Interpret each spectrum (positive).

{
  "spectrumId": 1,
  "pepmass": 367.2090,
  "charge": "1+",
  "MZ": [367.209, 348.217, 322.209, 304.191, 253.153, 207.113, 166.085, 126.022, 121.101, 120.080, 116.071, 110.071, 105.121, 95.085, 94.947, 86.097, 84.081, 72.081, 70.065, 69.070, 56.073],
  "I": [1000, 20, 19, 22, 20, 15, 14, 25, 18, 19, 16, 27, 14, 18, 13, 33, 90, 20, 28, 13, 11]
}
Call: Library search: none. No confident formula. Fragments with one fitting formula: 121.101 C9H13+, 116.071 C5H10NO2+, 110.071 C5H8N3+, 95.085 C7H11+, 86.097 C5H12N+, 84.081 C5H10N+, 72.081 C4H10N+, 70.065 C4H8N+, 69.070 C5H9+. Eluted at 177 s.

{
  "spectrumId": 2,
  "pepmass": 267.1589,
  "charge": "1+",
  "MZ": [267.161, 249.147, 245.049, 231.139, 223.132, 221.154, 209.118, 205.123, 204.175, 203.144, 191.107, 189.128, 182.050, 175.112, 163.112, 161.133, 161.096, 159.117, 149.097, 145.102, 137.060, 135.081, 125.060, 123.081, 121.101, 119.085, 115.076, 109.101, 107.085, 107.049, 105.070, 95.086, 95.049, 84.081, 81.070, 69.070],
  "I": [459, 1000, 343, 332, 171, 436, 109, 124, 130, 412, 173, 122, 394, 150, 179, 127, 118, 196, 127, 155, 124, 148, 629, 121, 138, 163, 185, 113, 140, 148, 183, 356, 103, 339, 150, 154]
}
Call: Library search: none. No confident formula. Precursor loses 2 H2O to 231.139, CH2O2 to 221.154, CH2O2 + H2O to 203.144, C6H10O4 to 121.101. Fragments with one fitting formula: 163.112 C11H15O+, 161.133 C12H17+, 159.117 C12H15+, 149.097 C10H13O+, 145.102 C11H13+, 137.060 C8H9O2+, 135.081 C9H11O+, 125.060 C7H9O2+, 123.081 C8H11O+, 121.101 C9H13+, 119.085 C9H11+, 109.101 C8H13+, 107.085 C8H11+, 107.049 C7H7O+, 105.070 C8H9+, 95.086 C7H11+, 95.049 C6H7O+, 84.081 C5H10N+, 81.070 C6H9+, 69.070 C5H9+. Eluted at 178 s.

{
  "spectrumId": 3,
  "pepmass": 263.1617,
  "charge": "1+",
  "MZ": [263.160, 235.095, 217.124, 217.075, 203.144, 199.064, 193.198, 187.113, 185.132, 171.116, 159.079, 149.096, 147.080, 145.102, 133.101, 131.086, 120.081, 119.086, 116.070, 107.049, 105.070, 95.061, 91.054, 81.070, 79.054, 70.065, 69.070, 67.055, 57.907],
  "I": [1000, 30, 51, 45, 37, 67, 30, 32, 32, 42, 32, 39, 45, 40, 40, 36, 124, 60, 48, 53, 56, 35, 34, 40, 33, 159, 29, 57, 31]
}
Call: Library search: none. No confident formula. Fragments with one fitting formula: 116.070 C5H10NO2+, 81.070 C6H9+, 79.054 C6H7+, 70.065 C4H8N+, 69.070 C5H9+, 67.055 C5H7+. Eluted at 179 s.

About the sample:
Source: Mus musculus
Mass spectrometer: Q Exactive
Run details: method: C18 reverse phase, positive mode, Q Exactive; strain: C57BL/6N; time: pre sleep deprivation; treatment: BBS (control); extract: methanol-water (1:1); material: stool; sleep: ad libitum; latitude and longitude as deposited: 42.06 N, 87.67 W
Title: ONR Primary - Stool
